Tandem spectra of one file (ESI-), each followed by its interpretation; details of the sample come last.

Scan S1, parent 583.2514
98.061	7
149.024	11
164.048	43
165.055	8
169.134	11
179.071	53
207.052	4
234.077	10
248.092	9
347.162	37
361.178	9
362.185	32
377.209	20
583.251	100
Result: By mass alone: 98.061 C5H8NO-. CE 27.5.

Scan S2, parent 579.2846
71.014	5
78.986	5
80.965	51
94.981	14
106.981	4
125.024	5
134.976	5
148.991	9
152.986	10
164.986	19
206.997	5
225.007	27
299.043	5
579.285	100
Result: Likely the lipid SQMG 18:2 (C27H48O11S, [M-H]-). Confidence 0.84. CE 27.5.
Fragment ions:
- m/z 579.285 C27H47O11S- (precursor)
- m/z 225.007 C6H9O7S-
- m/z 206.997 C6H7O6S-
- m/z 164.986 C4H5O5S-
- m/z 152.986 C3H5O5S-
- m/z 148.991 C4H5O4S-
- m/z 134.976 C3H3O4S-
- m/z 125.024 C6H5O3-
- m/z 106.981 C2H3O3S-
- m/z 94.981 CH3O3S-
- m/z 80.965 HO3S-
- m/z 78.986 CH3O2S-
- m/z 71.014 C3H3O2-

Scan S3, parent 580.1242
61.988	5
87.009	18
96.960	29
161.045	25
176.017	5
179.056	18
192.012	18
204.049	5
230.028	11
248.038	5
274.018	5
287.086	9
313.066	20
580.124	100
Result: By mass alone: 87.009 C3H3O3-. CE 27.5.

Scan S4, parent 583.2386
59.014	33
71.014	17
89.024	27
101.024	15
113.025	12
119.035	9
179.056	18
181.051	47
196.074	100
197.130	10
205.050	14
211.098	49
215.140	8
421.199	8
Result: By mass alone: 113.025 C5H5O3-, 101.024 C4H5O3-, 89.024 C3H5O3-, 71.014 C3H3O2-, 59.014 C2H3O2-. Possible markers: 89.024 (lactate). CE 27.5.

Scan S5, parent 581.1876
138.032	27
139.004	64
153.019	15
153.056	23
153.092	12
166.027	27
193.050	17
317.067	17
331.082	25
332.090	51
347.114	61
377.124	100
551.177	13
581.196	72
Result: Precursor loses CH2O to 551.177. By mass alone: 153.056 C8H9O3-. CE 27.5.

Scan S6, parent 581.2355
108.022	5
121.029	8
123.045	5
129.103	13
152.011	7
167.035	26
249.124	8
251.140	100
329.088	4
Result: Formula candidates: C27H37N2O12- (score 0.52, explains 88%). Top candidate: [M-H]- of C27H38N2O12. Under C27H37N2O12-: fragments: 329.088 C14H17O9-, 251.140 C13H19N2O3-, 249.124 C13H17N2O3-, 167.035 C8H7O4-, 129.103 C6H13N2O-, 123.045 C7H7O2-, 121.029 C7H5O2-. CE 27.5.

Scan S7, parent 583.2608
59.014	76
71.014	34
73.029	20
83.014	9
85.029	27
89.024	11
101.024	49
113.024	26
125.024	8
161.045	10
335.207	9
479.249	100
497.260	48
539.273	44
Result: Likely formula C25H44O15 ([M-H]-, ion C25H43O15-). Confidence 0.88. CE 27.5.
Fragment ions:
- m/z 539.273 C24H43O13- (CO2 lost)
- m/z 497.260 C22H41O12- (C3H2O3 lost)
- m/z 479.249 C22H39O11-
- m/z 335.207 C16H31O7-
- m/z 161.045 C6H9O5-
- m/z 125.024 C6H5O3-
- m/z 113.024 C5H5O3-
- m/z 101.024 C4H5O3-
- m/z 89.024 C3H5O3-
- m/z 85.029 C4H5O2-
- m/z 83.014 C4H3O2-
- m/z 73.029 C3H5O2-
- m/z 71.014 C3H3O2-
- m/z 59.014 C2H3O2-

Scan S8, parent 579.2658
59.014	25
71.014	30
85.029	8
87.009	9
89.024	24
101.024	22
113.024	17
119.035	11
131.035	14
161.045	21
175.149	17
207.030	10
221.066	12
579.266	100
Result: Likely formula C24H40O12 ([M+CH3COO]-, ion C26H43O14-). Confidence 0.78. CE 27.5.
Fragment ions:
- m/z 579.266 C26H43O14- (precursor)
- m/z 221.066 C8H13O7-
- m/z 207.030 C10H7O5-
- m/z 175.149 C13H19-
- m/z 161.045 C6H9O5-
- m/z 131.035 C5H7O4-
- m/z 119.035 C4H7O4-
- m/z 113.024 C5H5O3-
- m/z 101.024 C4H5O3-
- m/z 89.024 C3H5O3-
- m/z 87.009 C3H3O3-
- m/z 85.029 C4H5O2-
- m/z 71.014 C3H3O2-
- m/z 59.014 C2H3O2-

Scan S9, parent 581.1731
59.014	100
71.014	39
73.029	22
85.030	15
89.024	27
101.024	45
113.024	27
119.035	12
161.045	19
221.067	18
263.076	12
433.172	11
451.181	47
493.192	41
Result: Tentative composition C23H33O17-. Confidence 0.89. CE 27.5.
Fragment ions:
- m/z 493.192 C21H33O13- (C2O4 lost)
- m/z 433.172 C19H29O11-
- m/z 221.067 C8H13O7-
- m/z 161.045 C6H9O5-
- m/z 119.035 C4H7O4-
- m/z 113.024 C5H5O3-
- m/z 101.024 C4H5O3-
- m/z 89.024 C3H5O3-
- m/z 85.030 C4H5O2-
- m/z 73.029 C3H5O2-
- m/z 71.014 C3H3O2-
- m/z 59.014 C2H3O2-

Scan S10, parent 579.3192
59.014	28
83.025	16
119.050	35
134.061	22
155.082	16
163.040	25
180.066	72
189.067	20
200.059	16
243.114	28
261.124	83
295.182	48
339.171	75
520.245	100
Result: Formula candidates: C32H43N4O6- (score 0.17, explains 86%). Precursor loses C3H9N to 520.245. By mass alone: 83.025 C3H3N2O-, 59.014 C2H3O2-. CE 27.5.

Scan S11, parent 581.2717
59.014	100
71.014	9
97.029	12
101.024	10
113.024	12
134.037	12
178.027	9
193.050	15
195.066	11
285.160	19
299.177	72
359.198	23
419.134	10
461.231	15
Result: Formula candidates: C28H41N2O11- (score 0.47, explains 92%). By mass alone: 113.024 C5H5O3-, 101.024 C4H5O3-, 97.029 C5H5O2-, 71.014 C3H3O2-, 59.014 C2H3O2-. CE 27.5.

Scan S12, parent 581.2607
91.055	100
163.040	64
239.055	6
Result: Tentative composition C29H41O12-. Confidence 0.75. CE 27.5.
Fragment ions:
- m/z 163.040 C9H7O3-
- m/z 91.055 C7H7-

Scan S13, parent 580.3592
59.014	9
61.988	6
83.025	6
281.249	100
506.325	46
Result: A weak lead: LPC 18:1, C26H52NO7P, [M+CH3COO]-. Confidence 0.57. CE 27.5.
Fragment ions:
- m/z 506.325 C25H49NO7P- (C3H6O2 lost)
- m/z 281.249 C18H33O2-
- m/z 59.014 C2H3O2-

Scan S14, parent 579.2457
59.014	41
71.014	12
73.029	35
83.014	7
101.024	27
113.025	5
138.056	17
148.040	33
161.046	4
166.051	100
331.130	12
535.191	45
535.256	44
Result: Tentative composition C29H39O12-. Much of the strong signal is not assigned to this ion. CE 27.5.

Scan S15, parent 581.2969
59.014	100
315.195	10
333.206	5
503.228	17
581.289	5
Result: Tentative composition C30H45O11-. Confidence 0.84. CE 27.5.
Fragment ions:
- m/z 59.014 C2H3O2-

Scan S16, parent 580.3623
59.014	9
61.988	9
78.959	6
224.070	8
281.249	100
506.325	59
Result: A weak lead: LPC 18:1, C26H52NO7P, [M+CH3COO]-. Confidence 0.58. CE 27.5.
Fragment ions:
- m/z 506.325 C25H49NO7P- (C3H6O2 lost)
- m/z 281.249 C18H33O2-
- m/z 224.070 C7H15NO5P-
- m/z 78.959 O3P-
- m/z 59.014 C2H3O2-

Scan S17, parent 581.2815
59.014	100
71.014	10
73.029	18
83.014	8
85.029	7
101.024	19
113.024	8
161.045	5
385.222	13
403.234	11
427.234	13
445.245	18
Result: Tentative composition C26H45O14-. Confidence 0.90. CE 27.5.
Fragment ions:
- m/z 445.245 C22H37O9-
- m/z 427.234 C22H35O8-
- m/z 403.234 C20H35O8-
- m/z 161.045 C6H9O5-
- m/z 113.024 C5H5O3-
- m/z 101.024 C4H5O3-
- m/z 85.029 C4H5O2-
- m/z 83.014 C4H3O2-
- m/z 73.029 C3H5O2-
- m/z 71.014 C3H3O2-
- m/z 59.014 C2H3O2-

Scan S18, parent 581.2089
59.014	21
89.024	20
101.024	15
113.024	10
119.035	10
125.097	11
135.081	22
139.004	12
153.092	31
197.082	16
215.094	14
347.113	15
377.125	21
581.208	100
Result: Tentative composition C24H37O16-. Confidence 0.83. CE 27.5.
Fragment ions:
- m/z 581.208 C24H37O16- (precursor)
- m/z 215.094 C10H15O5-
- m/z 197.082 C10H13O4-
- m/z 153.092 C9H13O2-
- m/z 135.081 C9H11O-
- m/z 125.097 C8H13O-
- m/z 119.035 C4H7O4-
- m/z 113.024 C5H5O3-
- m/z 101.024 C4H5O3-
- m/z 89.024 C3H5O3-
- m/z 59.014 C2H3O2-

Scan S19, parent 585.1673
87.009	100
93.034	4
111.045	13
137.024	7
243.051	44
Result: Tentative composition C22H33O18-. Confidence 0.57. CE 27.5.
Fragment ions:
- m/z 243.051 C10H11O7-
- m/z 137.024 C7H5O3-
- m/z 111.045 C6H7O2-
- m/z 93.034 C6H5O-
- m/z 87.009 C3H3O3-

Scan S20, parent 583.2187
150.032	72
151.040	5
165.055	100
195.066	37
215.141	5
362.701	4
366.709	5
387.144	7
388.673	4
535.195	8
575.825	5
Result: Likely formula C31H36O11 ([M-H]-, ion C31H35O11-). Likely class: Furanoid lignans. Confidence 0.97. CE 27.5.
Candidates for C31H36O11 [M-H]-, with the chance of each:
- Hedyotol C, COc1cc(C(O)C(CO)Oc2c(OC)cc(C3OCC4C(c5ccc(O)c(OC)c5)OCC34)cc2OC)ccc1O, p=13%
- Ficusesquilignan A, COc1cc(C(O)C(CO)Oc2ccc(C3OCC4C(c5cc(OC)c(O)c(OC)c5)OCC34)cc2OC)ccc1O, p=6%
- something else, p=81%
Fragment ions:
- m/z 195.066 C10H11O4-
- m/z 165.055 C9H9O3-
- m/z 151.040 C8H7O3-
- m/z 150.032 C8H6O3-•

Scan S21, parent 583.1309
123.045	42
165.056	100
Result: Tentative composition C25H27O16-. Confidence 0.73. CE 27.5.
Fragment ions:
- m/z 165.056 C9H9O3-
- m/z 123.045 C7H7O2-

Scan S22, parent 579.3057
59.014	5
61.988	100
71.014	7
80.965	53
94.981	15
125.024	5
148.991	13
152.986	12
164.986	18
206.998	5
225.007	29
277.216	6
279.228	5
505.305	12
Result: Precursor loses C2H2O3 to 505.305. By mass alone: 71.014 C3H3O2-. CE 27.5.

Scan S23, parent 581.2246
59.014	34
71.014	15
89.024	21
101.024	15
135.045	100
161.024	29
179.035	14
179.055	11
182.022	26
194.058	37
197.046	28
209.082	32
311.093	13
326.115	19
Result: Tentative composition C28H37O13-. Confidence 0.90. CE 27.5.
Fragment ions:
- m/z 311.093 C18H15O5-
- m/z 209.082 C11H13O4-
- m/z 197.046 C9H9O5-
- m/z 194.058 C10H10O4-•
- m/z 182.022 C8H6O5-•
- m/z 179.035 C9H7O4-
- m/z 161.024 C9H5O3-
- m/z 135.045 C8H7O2-
- m/z 101.024 C4H5O3-
- m/z 89.024 C3H5O3-
- m/z 71.014 C3H3O2-
- m/z 59.014 C2H3O2-

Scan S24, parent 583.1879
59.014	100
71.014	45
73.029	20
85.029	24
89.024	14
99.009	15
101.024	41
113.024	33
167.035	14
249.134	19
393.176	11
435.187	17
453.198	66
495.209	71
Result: Tentative composition C23H35O17-. Confidence 0.84. CE 27.5.
Fragment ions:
- m/z 495.209 C21H35O13- (C2O4 lost)
- m/z 453.198 C19H33O12-
- m/z 435.187 C19H31O11-
- m/z 393.176 C17H29O10-
- m/z 249.134 C11H21O6-
- m/z 167.035 C8H7O4-
- m/z 113.024 C5H5O3-
- m/z 101.024 C4H5O3-
- m/z 99.009 C4H3O3-
- m/z 89.024 C3H5O3-
- m/z 85.029 C4H5O2-
- m/z 73.029 C3H5O2-
- m/z 71.014 C3H3O2-
- m/z 59.014 C2H3O2-

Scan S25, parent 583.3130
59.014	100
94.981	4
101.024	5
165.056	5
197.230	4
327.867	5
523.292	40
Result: Tentative composition C30H47O11-. Confidence 0.61. CE 27.5.
Fragment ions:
- m/z 523.292 C28H43O9- (C2H4O2 lost)
- m/z 165.056 C9H9O3-
- m/z 101.024 C4H5O3-
- m/z 59.014 C2H3O2-

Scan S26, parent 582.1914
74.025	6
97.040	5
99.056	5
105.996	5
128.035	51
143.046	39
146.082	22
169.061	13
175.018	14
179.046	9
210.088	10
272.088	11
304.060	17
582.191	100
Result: Likely formula C21H37N5O10S2 ([M-H]-, ion C21H36N5O10S2-). Confidence 0.74. CE 27.5.
Fragment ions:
- m/z 582.191 C21H36N5O10S2- (precursor)
- m/z 210.088 C9H12N3O3-
- m/z 179.046 C8H7N2O3-
- m/z 175.018 C5H7N2O3S-
- m/z 169.061 C7H9N2O3-
- m/z 146.082 C6H12NO3-
- m/z 143.046 C5H7N2O3-
- m/z 128.035 C5H6NO3-
- m/z 105.996 C2H4NO2S-
- m/z 99.056 C4H7N2O-
- m/z 97.040 C4H5N2O-
- m/z 74.025 C2H4NO2-

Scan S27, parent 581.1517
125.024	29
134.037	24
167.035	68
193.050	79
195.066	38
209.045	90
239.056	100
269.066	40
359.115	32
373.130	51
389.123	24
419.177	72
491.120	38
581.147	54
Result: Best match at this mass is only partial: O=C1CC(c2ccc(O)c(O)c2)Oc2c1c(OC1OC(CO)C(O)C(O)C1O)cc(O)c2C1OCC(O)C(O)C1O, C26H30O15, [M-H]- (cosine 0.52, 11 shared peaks). By mass alone: 125.024 C6H5O3-. CE 27.5.

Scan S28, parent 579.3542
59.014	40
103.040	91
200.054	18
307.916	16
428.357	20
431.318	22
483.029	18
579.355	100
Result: Tentative composition C32H51O9-. Confidence 0.78. CE 27.5.
Fragment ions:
- m/z 579.355 C32H51O9- (precursor)
- m/z 431.318 C27H43O4-
- m/z 103.040 C4H7O3-
- m/z 59.014 C2H3O2-

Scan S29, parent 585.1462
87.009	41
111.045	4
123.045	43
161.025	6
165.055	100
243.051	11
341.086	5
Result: Tentative composition C25H29O16-. Confidence 0.67. CE 27.5.
Fragment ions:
- m/z 243.051 C10H11O7-
- m/z 165.055 C9H9O3-
- m/z 161.025 C9H5O3-
- m/z 123.045 C7H7O2-
- m/z 111.045 C6H7O2-
- m/z 87.009 C3H3O3-

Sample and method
Study organism: Selaginella moellendorffii
MS platform: Q Exactive
Project: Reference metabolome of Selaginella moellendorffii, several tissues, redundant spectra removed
